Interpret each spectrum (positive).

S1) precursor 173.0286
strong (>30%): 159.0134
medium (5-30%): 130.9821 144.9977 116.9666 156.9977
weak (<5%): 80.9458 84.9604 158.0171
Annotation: Probably not a sample metabolite as such: magnesium adduct ion, MgC4H6N4ONa+.

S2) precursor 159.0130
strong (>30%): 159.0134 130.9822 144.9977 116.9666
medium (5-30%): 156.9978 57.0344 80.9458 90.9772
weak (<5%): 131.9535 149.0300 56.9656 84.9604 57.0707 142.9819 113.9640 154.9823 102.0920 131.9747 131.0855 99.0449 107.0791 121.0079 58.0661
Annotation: Reads as inorganic or metal-containing ion.

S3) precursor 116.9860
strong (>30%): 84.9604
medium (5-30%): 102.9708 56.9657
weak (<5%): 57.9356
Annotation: Reads as inorganic or metal-containing ion.

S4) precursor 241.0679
strong (>30%): 181.0474 [C7H10NaO4+ (loss of C2H4O2)] 241.0685 [C9H14NaO6+ precursor] 159.0654 [C7H11O4+ (loss of C2H3NaO2)]
medium (5-30%): 84.9603 218.8686 209.1154
weak (<5%): 57.0344 [C3H5O+] 83.0109 193.8514 203.0596 175.0284 230.1046
Annotation: Likely triacetin, CC(=O)OCC(COC(C)=O)OC(C)=O (C9H14O6, [M+Na]+).
Candidates for C9H14O6 [M+Na]+, with the chance of each: triacetin, CC(=O)OCC(COC(C)=O)OC(C)=O, p=0.88; none of these, p=0.12

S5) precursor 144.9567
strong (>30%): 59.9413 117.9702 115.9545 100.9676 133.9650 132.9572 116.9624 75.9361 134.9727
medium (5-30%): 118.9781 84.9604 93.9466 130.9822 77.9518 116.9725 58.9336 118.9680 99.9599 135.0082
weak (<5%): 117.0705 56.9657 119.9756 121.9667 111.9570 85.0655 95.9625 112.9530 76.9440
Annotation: Reads as inorganic or metal-containing ion.

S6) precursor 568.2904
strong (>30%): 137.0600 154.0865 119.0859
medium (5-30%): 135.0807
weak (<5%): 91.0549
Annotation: Candidate ion formulas, none certain: C32H42NO8+ 0.79. Under C32H42NO8+: fragment formulas: 154.0865 C8H12NO2+, 137.0600 C8H9O2+, 135.0807 C9H11O+, 119.0859 C9H11+.

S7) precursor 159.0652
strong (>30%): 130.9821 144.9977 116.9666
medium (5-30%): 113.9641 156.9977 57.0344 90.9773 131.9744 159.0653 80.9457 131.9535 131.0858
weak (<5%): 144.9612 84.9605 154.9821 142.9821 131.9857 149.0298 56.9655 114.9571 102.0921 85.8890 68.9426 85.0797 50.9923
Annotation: Best ion formula, uncertain: C7H11O4+. Possibly formed in the source. Much of the strong signal is not assigned to this ion.

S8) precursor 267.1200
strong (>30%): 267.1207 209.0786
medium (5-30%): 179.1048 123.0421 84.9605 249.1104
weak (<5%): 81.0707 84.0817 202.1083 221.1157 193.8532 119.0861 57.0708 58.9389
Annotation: Mass differences fit H2O to 249.1104, CH2O2 to 221.1157. Low-mass fragments fit 81.0707 C6H9+, 57.0708 C4H9+.

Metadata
MS platform: Q Exactive
Preparation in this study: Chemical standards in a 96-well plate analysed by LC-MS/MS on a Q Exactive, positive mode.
Run type: standard
Material: chemical standard
Method: positive mode, Q Exactive
Title: MSMS-Chooser - GNPS00004
Repository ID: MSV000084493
